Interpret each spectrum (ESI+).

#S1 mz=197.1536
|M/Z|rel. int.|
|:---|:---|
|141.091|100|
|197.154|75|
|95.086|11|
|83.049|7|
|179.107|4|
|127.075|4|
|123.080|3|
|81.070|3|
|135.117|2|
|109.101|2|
C12H21O2+; most likely C12H20O2 as [M+H]+. No structure assigned. Estimated probability 0.88. Retention time: 9.9 min.
Peak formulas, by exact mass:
- 83.049 C5H7O+
- 95.086 C7H11+
- 141.091 C8H13O2+ (C4H8 lost)
- 197.154 C12H21O2+ precursor

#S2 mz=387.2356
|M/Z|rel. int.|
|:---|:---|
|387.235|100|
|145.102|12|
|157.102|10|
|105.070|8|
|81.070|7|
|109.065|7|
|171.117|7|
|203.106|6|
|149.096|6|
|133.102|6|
Best ion formula, uncertain: C18H36NaO7+. This ion alone may not settle the call. Estimated probability 0.73. Retention time: 9.2 min.
Peak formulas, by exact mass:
- 81.070 C6H9+
- 105.070 C8H9+
- 109.065 C7H9O+
- 133.102 C10H13+
- 145.102 C11H13+
- 149.096 C10H13O+
- 157.102 C12H13+
- 171.117 C13H15+
- 203.106 C13H15O2+
- 387.235 C18H36NaO7+ precursor

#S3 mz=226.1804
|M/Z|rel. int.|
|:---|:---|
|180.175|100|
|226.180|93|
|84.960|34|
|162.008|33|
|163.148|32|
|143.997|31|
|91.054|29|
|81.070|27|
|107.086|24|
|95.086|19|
Best ion formula, uncertain: C13H24NO2+. Estimated probability 0.80. Retention time: 9.1 min.
Peak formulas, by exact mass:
- 81.070 C6H9+
- 91.054 C7H7+
- 95.086 C7H11+
- 107.086 C8H11+
- 163.148 C12H19+ (CH5NO2 lost)
- 180.175 C12H22N+ (CH2O2 lost)
- 226.180 C13H24NO2+ precursor

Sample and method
Source given for the study: environmental samples
Instrument: Q Exactive
This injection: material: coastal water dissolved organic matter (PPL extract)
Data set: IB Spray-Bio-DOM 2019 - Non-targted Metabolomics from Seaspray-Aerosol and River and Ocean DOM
Keywords: Sea Spray, Aerosol, DOM, Xenobiotics, Non-Targetd Metabolomics
MassIVE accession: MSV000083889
